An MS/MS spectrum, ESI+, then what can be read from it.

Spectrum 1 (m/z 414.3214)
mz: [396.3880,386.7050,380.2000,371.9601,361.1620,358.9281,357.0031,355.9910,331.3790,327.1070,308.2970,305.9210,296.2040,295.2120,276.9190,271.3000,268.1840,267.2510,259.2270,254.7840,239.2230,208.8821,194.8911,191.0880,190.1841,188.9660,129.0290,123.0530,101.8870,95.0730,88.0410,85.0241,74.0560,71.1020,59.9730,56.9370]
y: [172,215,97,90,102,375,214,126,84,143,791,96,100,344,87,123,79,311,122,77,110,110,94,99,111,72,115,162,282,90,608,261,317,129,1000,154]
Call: Ion formula probably C23H44NO5+. Some main peaks are unassigned, so the spectrum may be mixed. Retention time: 55.0 min.

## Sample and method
Species: Homo sapiens
Mass spectrometer: Orbitrap Eclipse
Study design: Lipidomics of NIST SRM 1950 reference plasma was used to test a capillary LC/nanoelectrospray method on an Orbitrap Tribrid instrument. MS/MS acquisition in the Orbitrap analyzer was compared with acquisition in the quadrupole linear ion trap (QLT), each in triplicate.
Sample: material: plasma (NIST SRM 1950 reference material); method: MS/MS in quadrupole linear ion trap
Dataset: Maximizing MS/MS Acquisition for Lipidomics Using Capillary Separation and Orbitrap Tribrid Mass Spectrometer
Keywords: lipidomics, nanoLC, tribrid instrument
MassIVE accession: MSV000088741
